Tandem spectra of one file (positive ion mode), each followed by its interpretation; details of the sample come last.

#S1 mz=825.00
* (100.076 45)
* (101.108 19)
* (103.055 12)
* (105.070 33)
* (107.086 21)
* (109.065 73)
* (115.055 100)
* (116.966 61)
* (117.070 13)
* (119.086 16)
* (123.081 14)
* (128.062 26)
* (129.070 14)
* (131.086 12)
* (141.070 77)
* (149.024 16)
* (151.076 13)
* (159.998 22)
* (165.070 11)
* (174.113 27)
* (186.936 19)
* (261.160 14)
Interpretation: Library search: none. No confident formula. Fragments with one fitting formula: 174.113 C8H16NO3+, 141.070 C11H9+, 131.086 C10H11+, 129.070 C10H9+, 123.081 C8H11O+, 119.086 C9H11+, 117.070 C9H9+, 115.055 C9H7+, 109.065 C7H9O+, 107.086 C8H11+, 105.070 C8H9+, 103.055 C8H7+, 101.108 C5H13N2+, 100.076 C5H10NO+. Eluted at 7.3 min.

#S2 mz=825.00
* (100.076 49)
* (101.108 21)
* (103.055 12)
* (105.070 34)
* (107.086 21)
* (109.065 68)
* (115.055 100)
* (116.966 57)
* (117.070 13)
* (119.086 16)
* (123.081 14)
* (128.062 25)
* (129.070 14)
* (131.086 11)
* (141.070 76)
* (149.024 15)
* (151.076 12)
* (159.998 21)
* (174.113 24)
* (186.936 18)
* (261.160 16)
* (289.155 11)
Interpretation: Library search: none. No confident formula. Fragments with one fitting formula: 174.113 C8H16NO3+, 141.070 C11H9+, 131.086 C10H11+, 129.070 C10H9+, 123.081 C8H11O+, 119.086 C9H11+, 117.070 C9H9+, 115.055 C9H7+, 109.065 C7H9O+, 107.086 C8H11+, 105.070 C8H9+, 103.055 C8H7+, 101.108 C5H13N2+, 100.076 C5H10NO+. Eluted at 7.3 min.

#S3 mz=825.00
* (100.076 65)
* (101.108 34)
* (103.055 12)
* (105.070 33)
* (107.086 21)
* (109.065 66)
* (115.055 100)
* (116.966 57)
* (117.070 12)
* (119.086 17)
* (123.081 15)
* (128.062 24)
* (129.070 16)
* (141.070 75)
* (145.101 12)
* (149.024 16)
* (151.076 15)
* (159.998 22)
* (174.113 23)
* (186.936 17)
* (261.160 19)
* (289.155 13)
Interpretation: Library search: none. No confident formula. Fragments with one fitting formula: 174.113 C8H16NO3+, 145.101 C11H13+, 141.070 C11H9+, 129.070 C10H9+, 123.081 C8H11O+, 119.086 C9H11+, 117.070 C9H9+, 115.055 C9H7+, 109.065 C7H9O+, 107.086 C8H11+, 105.070 C8H9+, 103.055 C8H7+, 101.108 C5H13N2+, 100.076 C5H10NO+. Eluted at 7.3 min.

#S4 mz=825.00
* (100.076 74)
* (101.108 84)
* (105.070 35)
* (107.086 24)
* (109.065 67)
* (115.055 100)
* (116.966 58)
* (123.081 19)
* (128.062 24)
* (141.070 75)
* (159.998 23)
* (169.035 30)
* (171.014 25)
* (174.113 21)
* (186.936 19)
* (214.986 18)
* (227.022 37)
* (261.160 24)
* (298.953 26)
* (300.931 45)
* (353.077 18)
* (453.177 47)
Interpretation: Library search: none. No confident formula. Fragments with one fitting formula: 174.113 C8H16NO3+, 141.070 C11H9+, 123.081 C8H11O+, 115.055 C9H7+, 109.065 C7H9O+, 107.086 C8H11+, 105.070 C8H9+, 101.108 C5H13N2+, 100.076 C5H10NO+. Eluted at 7.3 min.

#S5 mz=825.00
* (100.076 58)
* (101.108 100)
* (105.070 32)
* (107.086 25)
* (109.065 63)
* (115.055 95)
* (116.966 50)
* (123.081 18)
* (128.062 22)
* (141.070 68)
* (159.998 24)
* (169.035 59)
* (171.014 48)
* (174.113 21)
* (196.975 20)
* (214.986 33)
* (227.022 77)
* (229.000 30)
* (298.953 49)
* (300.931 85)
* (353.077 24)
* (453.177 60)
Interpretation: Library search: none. No confident formula. Fragments with one fitting formula: 174.113 C8H16NO3+, 141.070 C11H9+, 123.081 C8H11O+, 115.055 C9H7+, 109.065 C7H9O+, 107.086 C8H11+, 105.070 C8H9+, 101.108 C5H13N2+, 100.076 C5H10NO+. Eluted at 7.3 min.

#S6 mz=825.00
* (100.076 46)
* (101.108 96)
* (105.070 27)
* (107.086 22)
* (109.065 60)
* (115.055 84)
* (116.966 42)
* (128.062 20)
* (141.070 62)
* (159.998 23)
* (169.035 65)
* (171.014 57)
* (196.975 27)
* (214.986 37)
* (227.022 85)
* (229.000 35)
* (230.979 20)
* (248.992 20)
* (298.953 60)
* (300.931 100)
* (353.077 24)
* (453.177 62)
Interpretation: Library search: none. No confident formula. Fragments with one fitting formula: 141.070 C11H9+, 115.055 C9H7+, 109.065 C7H9O+, 107.086 C8H11+, 105.070 C8H9+, 101.108 C5H13N2+, 100.076 C5H10NO+. Eluted at 7.4 min.

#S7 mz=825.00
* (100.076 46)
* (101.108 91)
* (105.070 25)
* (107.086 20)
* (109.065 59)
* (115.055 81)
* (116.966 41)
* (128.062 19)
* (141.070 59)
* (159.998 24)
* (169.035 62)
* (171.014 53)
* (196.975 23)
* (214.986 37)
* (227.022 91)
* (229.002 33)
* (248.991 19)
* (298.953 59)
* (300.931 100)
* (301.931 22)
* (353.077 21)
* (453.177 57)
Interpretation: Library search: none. No confident formula. Fragments with one fitting formula: 141.070 C11H9+, 115.055 C9H7+, 109.065 C7H9O+, 107.086 C8H11+, 105.070 C8H9+, 101.108 C5H13N2+, 100.076 C5H10NO+. Eluted at 7.4 min.

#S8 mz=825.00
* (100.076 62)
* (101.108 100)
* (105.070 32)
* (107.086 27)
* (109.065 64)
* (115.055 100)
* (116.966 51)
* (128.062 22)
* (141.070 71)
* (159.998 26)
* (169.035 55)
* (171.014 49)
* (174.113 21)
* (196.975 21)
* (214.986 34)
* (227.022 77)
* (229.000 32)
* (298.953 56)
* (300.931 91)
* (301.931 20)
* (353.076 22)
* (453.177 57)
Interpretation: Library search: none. No confident formula. Fragments with one fitting formula: 174.113 C8H16NO3+, 141.070 C11H9+, 115.055 C9H7+, 109.065 C7H9O+, 107.086 C8H11+, 105.070 C8H9+, 101.108 C5H13N2+, 100.076 C5H10NO+. Eluted at 7.4 min.

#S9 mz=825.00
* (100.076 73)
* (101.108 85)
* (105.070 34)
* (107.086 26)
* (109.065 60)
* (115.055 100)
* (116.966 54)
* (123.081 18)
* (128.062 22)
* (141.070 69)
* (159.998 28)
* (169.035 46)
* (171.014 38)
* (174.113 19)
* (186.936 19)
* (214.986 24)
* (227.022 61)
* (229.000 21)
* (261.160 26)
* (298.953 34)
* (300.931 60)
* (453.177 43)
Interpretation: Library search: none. No confident formula. Fragments with one fitting formula: 174.113 C8H16NO3+, 141.070 C11H9+, 123.081 C8H11O+, 115.055 C9H7+, 109.065 C7H9O+, 107.086 C8H11+, 105.070 C8H9+, 101.108 C5H13N2+, 100.076 C5H10NO+. Eluted at 7.4 min.

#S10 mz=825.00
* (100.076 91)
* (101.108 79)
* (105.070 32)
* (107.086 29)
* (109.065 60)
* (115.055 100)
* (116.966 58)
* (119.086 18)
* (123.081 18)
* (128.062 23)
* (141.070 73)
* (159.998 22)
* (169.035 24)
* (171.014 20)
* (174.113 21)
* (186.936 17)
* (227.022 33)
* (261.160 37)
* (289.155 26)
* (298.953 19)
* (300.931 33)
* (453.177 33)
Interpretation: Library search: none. No confident formula. Fragments with one fitting formula: 174.113 C8H16NO3+, 141.070 C11H9+, 123.081 C8H11O+, 119.086 C9H11+, 115.055 C9H7+, 109.065 C7H9O+, 107.086 C8H11+, 105.070 C8H9+, 101.108 C5H13N2+, 100.076 C5H10NO+. Eluted at 7.4 min.

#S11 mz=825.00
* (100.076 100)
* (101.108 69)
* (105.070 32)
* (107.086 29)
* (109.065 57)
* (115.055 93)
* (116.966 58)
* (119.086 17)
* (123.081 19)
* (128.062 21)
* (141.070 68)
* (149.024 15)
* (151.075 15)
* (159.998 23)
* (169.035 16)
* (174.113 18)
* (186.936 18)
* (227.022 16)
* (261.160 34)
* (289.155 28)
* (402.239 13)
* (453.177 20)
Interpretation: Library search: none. No confident formula. Fragments with one fitting formula: 174.113 C8H16NO3+, 141.070 C11H9+, 123.081 C8H11O+, 119.086 C9H11+, 115.055 C9H7+, 109.065 C7H9O+, 107.086 C8H11+, 105.070 C8H9+, 101.108 C5H13N2+, 100.076 C5H10NO+. Eluted at 7.4 min.

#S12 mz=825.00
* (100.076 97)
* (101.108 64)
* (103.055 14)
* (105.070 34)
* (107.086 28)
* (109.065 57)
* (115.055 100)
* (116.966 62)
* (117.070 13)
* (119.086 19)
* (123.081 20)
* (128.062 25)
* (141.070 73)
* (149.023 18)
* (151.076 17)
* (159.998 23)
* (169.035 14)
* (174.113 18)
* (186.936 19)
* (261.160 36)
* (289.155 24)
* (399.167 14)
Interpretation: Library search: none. No confident formula. Fragments with one fitting formula: 174.113 C8H16NO3+, 141.070 C11H9+, 123.081 C8H11O+, 119.086 C9H11+, 117.070 C9H9+, 115.055 C9H7+, 109.065 C7H9O+, 107.086 C8H11+, 105.070 C8H9+, 103.055 C8H7+, 101.108 C5H13N2+, 100.076 C5H10NO+. Eluted at 7.4 min.

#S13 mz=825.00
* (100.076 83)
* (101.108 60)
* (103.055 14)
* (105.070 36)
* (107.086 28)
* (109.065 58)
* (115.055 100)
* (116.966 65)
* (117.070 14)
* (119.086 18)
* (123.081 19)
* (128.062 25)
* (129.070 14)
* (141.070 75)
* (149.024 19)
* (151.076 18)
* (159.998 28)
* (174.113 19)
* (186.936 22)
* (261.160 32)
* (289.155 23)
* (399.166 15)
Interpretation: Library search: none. No confident formula. Fragments with one fitting formula: 174.113 C8H16NO3+, 151.076 C9H11O2+, 141.070 C11H9+, 129.070 C10H9+, 123.081 C8H11O+, 119.086 C9H11+, 117.070 C9H9+, 115.055 C9H7+, 109.065 C7H9O+, 107.086 C8H11+, 105.070 C8H9+, 103.055 C8H7+, 101.108 C5H13N2+, 100.076 C5H10NO+. Eluted at 7.4 min.

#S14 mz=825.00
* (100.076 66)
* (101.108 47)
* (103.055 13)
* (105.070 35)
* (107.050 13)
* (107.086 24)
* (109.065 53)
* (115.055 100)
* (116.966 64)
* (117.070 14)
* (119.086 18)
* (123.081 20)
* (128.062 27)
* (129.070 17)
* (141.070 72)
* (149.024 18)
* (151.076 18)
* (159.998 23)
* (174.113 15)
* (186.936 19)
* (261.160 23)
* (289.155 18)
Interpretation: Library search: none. No confident formula. Fragments with one fitting formula: 174.113 C8H16NO3+, 141.070 C11H9+, 129.070 C10H9+, 123.081 C8H11O+, 119.086 C9H11+, 117.070 C9H9+, 115.055 C9H7+, 109.065 C7H9O+, 107.086 C8H11+, 107.050 C7H7O+, 105.070 C8H9+, 103.055 C8H7+, 101.108 C5H13N2+, 100.076 C5H10NO+. Eluted at 7.4 min.

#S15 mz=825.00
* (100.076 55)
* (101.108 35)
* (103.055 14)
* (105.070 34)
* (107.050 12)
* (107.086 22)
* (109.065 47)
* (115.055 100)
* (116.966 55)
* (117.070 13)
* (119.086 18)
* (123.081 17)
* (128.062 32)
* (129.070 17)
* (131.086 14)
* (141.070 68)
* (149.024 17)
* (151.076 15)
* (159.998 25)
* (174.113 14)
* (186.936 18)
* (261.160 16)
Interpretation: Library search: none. No confident formula. Fragments with one fitting formula: 174.113 C8H16NO3+, 141.070 C11H9+, 131.086 C10H11+, 129.070 C10H9+, 123.081 C8H11O+, 119.086 C9H11+, 117.070 C9H9+, 115.055 C9H7+, 109.065 C7H9O+, 107.086 C8H11+, 107.050 C7H7O+, 105.070 C8H9+, 103.055 C8H7+, 101.108 C5H13N2+, 100.076 C5H10NO+. Eluted at 7.4 min.

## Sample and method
Acquired on: Q Exactive HF
Preparation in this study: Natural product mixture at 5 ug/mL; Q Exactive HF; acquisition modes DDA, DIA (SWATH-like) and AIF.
Study design: A mixture of natural product standards was analysed with three acquisition modes: data-dependent MS/MS, data-independent (SWATH) and all-ion fragmentation. The design compares acquisition methods with triplicate injections.
Sample metadata: dose: 5 ug/mL; method: all-ion fragmentation (AIF), Q Exactive HF; run type: standard; material: mixture of natural product standards
Title: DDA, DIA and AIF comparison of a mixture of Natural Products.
